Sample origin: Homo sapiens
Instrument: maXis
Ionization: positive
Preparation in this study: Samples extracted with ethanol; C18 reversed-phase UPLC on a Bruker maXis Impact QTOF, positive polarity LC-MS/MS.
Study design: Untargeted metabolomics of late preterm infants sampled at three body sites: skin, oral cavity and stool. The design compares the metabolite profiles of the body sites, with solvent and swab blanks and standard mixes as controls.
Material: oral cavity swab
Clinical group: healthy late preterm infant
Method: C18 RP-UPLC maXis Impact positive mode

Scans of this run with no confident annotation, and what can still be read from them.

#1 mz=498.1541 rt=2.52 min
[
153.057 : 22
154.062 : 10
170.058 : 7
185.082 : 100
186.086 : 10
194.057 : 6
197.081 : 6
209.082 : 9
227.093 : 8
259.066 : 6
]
Tentative composition C19H29N3NaO9S+. This ion alone may not settle the call. Confidence 0.89.
Annotated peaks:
  209.082 = C11H13O4+
  197.081 = C10H13O4+
  185.082 = C9H13O4+

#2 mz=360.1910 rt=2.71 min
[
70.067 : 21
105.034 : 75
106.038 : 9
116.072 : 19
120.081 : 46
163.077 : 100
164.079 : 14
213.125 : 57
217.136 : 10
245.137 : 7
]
Composition C19H26N3O4+; not identified further. Likely class: Polypeptides. This scan alone may not settle the call. Confidence 0.96.
Annotated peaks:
  217.136 = C13H17N2O+
  213.125 = C10H17N2O3+
  120.081 = C8H10N+
  116.072 = C5H10NO2+
  105.034 = C7H5O+
  70.067 = C4H8N+

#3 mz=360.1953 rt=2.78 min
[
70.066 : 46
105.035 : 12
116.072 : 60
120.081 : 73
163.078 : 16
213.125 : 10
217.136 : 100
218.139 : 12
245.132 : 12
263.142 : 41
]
Tentatively Pro-Phe-Pro, O=C(NC(Cc1ccccc1)C(=O)N1CCCC1C(=O)O)C1CCCN1 or a related isomer (C19H25N3O4, [M+H]+). Confidence 0.56.
Candidates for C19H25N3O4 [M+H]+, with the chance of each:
  Pro-Phe-Pro, O=C(NC(Cc1ccccc1)C(=O)N1CCCC1C(=O)O)C1CCCN1, p=0.56
  Phe-Pro-Pro, NC(Cc1ccccc1)C(=O)N1CCCC1C(=O)N1CCCC1C(=O)O, p=0.08
  other, p=0.36
Annotated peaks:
  217.136 = C13H17N2O+
  213.125 = C10H17N2O3+
  120.081 = C8H10N+
  116.072 = C5H10NO2+
  105.035 = C7H5O+
  70.066 = C4H8N+

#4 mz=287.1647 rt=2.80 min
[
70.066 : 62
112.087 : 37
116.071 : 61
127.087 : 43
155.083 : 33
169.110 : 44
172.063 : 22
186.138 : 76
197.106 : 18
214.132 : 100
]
Small ions: 70.066 C4H8N+.

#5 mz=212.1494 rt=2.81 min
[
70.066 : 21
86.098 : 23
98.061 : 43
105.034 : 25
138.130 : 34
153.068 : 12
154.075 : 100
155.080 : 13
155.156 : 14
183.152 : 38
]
Small ions: 86.098 C5H12N+, 70.066 C4H8N+.

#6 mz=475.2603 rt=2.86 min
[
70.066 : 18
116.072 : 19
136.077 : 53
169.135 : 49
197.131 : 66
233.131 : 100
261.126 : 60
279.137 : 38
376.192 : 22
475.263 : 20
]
Tentative composition C24H35N4O6+. This scan alone may not settle the call. Confidence 0.65.
Candidates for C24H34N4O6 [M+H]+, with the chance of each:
  CC(C)C(N)C(=O)N1CCCC1C(=O)NC(Cc1ccc(O)cc1)C(=O)N1CCCC1C(=O)O (in silico), p=0.12
  other, p=0.88
Annotated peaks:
  279.137 = C19H19O2+
  233.131 = C18H17+
  197.131 = C15H17+
  169.135 = C9H17N2O+
  136.077 = C8H10NO+
  116.072 = C5H10NO2+
  70.066 = C4H8N+

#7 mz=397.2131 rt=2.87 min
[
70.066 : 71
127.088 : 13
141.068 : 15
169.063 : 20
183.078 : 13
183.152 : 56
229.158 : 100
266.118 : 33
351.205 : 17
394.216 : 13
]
Ion C18H29N4O6+, likely [M+H]+ of C18H28N4O6; structure open. Likely class: Polypeptides. Confidence 0.86.
Candidates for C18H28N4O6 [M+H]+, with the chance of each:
  CCC(C)C(NC(=O)C1CCCN1C(=O)CNC(=O)C1CCC(=O)N1)C(=O)O (in silico), p=0.11
  CC(C)CC(NC(=O)C1CCCN1C(=O)CNC(=O)C1CCC(=O)N1)C(=O)O (in silico), p=0.03
  other, p=0.86
Annotated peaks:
  351.205 = C17H27N4O4+ (loss of CH2O2)
  266.118 = C17H16NO2+
  229.158 = C16H21O+
  141.068 = C11H9+
  127.088 = C6H11N2O+
  70.066 = C4H8N+

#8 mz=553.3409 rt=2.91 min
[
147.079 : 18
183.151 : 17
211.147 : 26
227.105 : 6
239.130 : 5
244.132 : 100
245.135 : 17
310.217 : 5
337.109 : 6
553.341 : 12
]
Tentatively CC(C)CC(N)C(=O)N1CCCC1C(=O)NC(C(=O)N1CCCC1C(=O)NC(CCC(N)=O)C(=O)O)C(C)C or a related isomer (C26H44N6O7, [M+H]+). Confidence 0.53.
Candidates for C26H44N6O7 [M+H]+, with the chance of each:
  CC(C)CC(N)C(=O)N1CCCC1C(=O)NC(C(=O)N1CCCC1C(=O)NC(CCC(N)=O)C(=O)O)C(C)C, p=0.53
  CCC(C)C(N)C(=O)N1CCCC1C(=O)NC(C(=O)N1CCCC1C(=O)NC(CCC(N)=O)C(=O)O)C(C)C (in silico), p=0.07
  other, p=0.40
Annotated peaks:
  310.217 = C21H28NO+
  244.132 = C15H18NO2+
  211.147 = C16H19+

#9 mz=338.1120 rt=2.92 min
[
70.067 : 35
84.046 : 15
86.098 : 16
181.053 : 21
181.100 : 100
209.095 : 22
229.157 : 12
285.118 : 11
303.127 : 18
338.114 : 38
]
Small ions: 84.046 C4H6NO+, 70.067 C4H8N+.

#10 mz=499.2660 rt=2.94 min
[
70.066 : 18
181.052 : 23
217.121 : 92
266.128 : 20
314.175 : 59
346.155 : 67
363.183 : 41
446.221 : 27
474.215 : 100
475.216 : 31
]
Small ions: 70.066 C4H8N+.

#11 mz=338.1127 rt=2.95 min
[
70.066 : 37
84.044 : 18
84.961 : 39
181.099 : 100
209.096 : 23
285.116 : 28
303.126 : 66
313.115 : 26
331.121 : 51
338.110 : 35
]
Small ions: 70.066 C4H8N+.

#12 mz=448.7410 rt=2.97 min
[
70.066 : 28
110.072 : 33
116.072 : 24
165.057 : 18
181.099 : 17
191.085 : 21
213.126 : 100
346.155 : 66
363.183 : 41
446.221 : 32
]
Small ions: 116.072 C5H10NO2+, 70.066 C4H8N+.

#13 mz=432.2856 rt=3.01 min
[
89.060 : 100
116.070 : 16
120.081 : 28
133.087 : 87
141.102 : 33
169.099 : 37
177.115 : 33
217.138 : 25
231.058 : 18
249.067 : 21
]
Tentative composition C18H42NO10+. This ion alone may not settle the call. Confidence 0.83.
Annotated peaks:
  169.099 = C13H13+
  133.087 = C6H13O3+
  89.060 = C4H9O2+

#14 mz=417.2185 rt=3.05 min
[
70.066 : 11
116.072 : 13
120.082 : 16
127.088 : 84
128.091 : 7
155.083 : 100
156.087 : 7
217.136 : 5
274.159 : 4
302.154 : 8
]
Ion C21H29N4O5+, likely [M+H]+ of C21H28N4O5; structure open. Some main peaks are unassigned, so the spectrum may be mixed.

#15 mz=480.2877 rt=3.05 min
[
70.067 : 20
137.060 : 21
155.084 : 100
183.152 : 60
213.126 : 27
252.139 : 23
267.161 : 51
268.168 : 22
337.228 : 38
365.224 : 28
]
Tentatively CCC(C)C(NC(=O)C1CCCN1C(=O)CNC(=O)C1CCCN1)C(=O)N1CCCC1C(=O)O or a related isomer (C23H37N5O6, [M+H]+). Likely class: Polypeptides. This scan alone may not settle the call. Confidence 0.51.
Candidates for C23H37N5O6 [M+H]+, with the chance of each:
  CCC(C)C(NC(=O)C1CCCN1C(=O)CNC(=O)C1CCCN1)C(=O)N1CCCC1C(=O)O, p=0.51
  CC(C)CC(NC(=O)C1CCCN1C(=O)CNC(=O)C1CCCN1)C(=O)N1CCCC1C(=O)O (in silico), p=0.03
  other, p=0.46
Annotated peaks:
  337.228 = C22H29N2O+
  267.161 = C15H23O4+
  252.139 = C17H18NO+
  155.084 = C12H11+
  137.060 = C8H9O2+

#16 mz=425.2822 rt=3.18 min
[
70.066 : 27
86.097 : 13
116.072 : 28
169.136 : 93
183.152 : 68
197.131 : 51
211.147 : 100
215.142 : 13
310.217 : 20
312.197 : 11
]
Small ions: 116.072 C5H10NO2+, 86.097 C5H12N+, 70.066 C4H8N+.

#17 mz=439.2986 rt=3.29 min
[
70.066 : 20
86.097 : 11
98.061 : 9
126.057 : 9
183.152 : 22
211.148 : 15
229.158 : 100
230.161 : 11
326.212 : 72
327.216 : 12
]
Small ions: 126.057 C6H8NO2+, 86.097 C5H12N+, 70.066 C4H8N+.

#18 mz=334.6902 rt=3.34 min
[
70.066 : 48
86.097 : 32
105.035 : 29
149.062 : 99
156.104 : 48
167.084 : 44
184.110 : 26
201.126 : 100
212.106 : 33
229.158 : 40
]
Small ions: 86.097 C5H12N+, 70.066 C4H8N+.

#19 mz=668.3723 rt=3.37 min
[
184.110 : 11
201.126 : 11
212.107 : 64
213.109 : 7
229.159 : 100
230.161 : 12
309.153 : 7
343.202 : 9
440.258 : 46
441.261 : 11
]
Formula candidates: C40H50N3O6+ (score 0.10, explains 100%).

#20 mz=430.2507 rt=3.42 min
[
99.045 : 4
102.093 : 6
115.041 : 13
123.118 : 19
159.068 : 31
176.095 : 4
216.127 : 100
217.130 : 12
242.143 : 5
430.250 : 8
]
Small ions: 123.118 C9H15+, 102.093 C5H12NO+.

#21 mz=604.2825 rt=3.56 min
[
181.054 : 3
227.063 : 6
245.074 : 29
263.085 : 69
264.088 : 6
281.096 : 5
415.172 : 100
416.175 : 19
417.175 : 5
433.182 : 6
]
Tentative composition C30H39N5NaO7+. This ion alone may not settle the call. Confidence 0.61.
Annotated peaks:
  433.182 = C22H26N4NaO4+
  245.074 = C7H14N2NaO6+

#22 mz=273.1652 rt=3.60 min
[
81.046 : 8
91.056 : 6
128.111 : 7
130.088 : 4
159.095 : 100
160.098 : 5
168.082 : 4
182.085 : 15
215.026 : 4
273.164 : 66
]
Small ions: 81.046 C4H5N2+. Formula candidates: C13H25N2O2S+ (score 0.38, explains 49%).

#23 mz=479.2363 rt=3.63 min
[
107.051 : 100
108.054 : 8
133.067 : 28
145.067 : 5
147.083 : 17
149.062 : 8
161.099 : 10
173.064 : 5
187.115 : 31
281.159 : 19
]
Formula candidates: C28H35N2O3S+ (score 0.09, explains 96%).

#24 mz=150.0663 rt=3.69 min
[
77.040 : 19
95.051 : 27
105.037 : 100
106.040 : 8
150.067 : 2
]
Ion C7H8N3O+, likely [M+H]+ of C7H7N3O; structure open. Some main peaks are unassigned, so the spectrum may be mixed.

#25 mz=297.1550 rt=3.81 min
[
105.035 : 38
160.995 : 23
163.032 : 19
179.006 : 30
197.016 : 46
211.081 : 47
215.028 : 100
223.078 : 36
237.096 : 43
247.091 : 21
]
No confident match or formula.

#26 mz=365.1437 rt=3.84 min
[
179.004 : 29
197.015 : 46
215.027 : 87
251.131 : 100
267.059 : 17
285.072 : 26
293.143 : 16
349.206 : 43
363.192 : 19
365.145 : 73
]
Not annotated.

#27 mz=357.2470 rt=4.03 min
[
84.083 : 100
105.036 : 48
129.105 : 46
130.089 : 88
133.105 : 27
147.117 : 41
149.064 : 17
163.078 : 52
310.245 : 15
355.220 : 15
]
Small ions: 147.117 C11H15+.

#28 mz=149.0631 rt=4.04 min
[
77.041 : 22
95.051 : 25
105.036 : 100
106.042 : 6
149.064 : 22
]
Formula candidates: C6H13O2S+ (score 0.67, explains 80%). Top candidate: [M+H]+ of C6H12O2S. Under C6H13O2S+: assigned ions: 105.036 C4H9OS+, 95.051 C6H7O+, 77.041 C3H9S+.

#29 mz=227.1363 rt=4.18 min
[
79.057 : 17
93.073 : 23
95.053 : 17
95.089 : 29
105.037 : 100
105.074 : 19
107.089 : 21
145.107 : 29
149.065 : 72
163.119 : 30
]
Mass differences fit CH2O2 + H2O to 163.119.

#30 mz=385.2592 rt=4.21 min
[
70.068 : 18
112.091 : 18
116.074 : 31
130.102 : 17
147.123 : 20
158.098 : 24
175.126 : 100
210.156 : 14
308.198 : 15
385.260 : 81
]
Ion C17H33N6O4+, likely [M+H]+ of C17H32N6O4; structure open. Some main peaks are unassigned, so the spectrum may be mixed.
